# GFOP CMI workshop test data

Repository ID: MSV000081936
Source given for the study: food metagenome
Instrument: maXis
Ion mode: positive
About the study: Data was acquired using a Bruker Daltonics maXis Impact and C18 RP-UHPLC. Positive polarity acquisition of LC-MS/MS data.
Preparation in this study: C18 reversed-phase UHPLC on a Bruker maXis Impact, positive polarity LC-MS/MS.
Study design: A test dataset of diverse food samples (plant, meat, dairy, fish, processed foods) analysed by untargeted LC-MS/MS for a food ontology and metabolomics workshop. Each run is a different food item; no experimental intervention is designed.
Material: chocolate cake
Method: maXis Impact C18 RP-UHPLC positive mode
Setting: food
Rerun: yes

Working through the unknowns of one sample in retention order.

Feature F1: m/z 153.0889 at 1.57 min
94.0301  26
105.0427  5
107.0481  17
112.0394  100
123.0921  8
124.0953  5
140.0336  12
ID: Precursor loses C2H6O to 107.0481. By mass alone: 123.0921 C7H11N2+. Formula: undetermined. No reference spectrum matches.

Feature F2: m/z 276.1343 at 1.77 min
118.0647  7 <C8H8N+>
123.0459  4
130.0657  23 <C9H8N+>
131.0699  3
132.0826  8
139.0406  7
142.0638  4
144.0811  15 <C10H10N+>
145.0831  2
146.0602  63 <C9H8NO+>
147.0620  4
159.0905  12
169.0765  5 <C11H9N2+>
170.0588  6
188.0714  100 <C11H10NO2+ (C3H8N2O lost)>
189.0730  9
205.0967  8 <C11H13N2O2+ (C3H5NO lost)>
215.0824  3
ID: [M+H]+ of C14H17N3O3; probably Alanyl-tryptophan, CC(N)C(=O)NC(Cc1c[nH]c2ccccc12)C(=O)O or a near isomer. Class: Carboxylic acids and derivatives. (p = 0.71).
Structure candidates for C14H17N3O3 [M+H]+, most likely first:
  Alanyl-tryptophan, CC(N)C(=O)NC(Cc1c[nH]c2ccccc12)C(=O)O (71%)
  none of these (29%)

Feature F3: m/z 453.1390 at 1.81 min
120.0821  4
123.0443  31 <C7H7O2+>
124.0455  4
127.0412  5
136.0750  6
139.0390  100 <C7H7O3+>
140.0423  8
147.0438  10 <C9H7O2+>
161.0581  3
163.0373  4
165.0559  12
169.0466  4
189.0522  4
207.0640  15
217.0512  3
247.0547  3
273.0768  5 <C15H13O5+>
277.1585  3
280.1228  3
291.0860  23 <C15H15O6+>
292.0898  5
369.0938  3
ID: Tentatively Catechin 7-O-glucopyranoside, OCC1OC(Oc2cc(O)c3c(c2)OC(c2ccc(O)c(O)c2)C(O)C3)C(O)C(O)C1O or a related isomer (C21H24O11, [M+H]+). Class: Flavonoids. (p = 0.53).
Structure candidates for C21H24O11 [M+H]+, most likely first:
  Catechin 7-O-glucopyranoside, OCC1OC(Oc2cc(O)c3c(c2)OC(c2ccc(O)c(O)c2)C(O)C3)C(O)C(O)C1O (31%)
  Catechin-5-O-glucoside, OCC1OC(Oc2cc(O)cc3c2CC(O)C(c2ccc(O)c(O)c2)O3)C(O)C(O)C1O (17%)
  Catechin 4'-O-glucopyranoside, OCC1OC(Oc2ccc(C3Oc4cc(O)cc(O)c4CC3O)cc2O)C(O)C(O)C1O (7%)
  Catechin 3'-glucoside, OCC1OC(Oc2cc(C3Oc4cc(O)cc(O)c4CC3O)ccc2O)C(O)C(O)C1O (5%)
  none of these (40%)
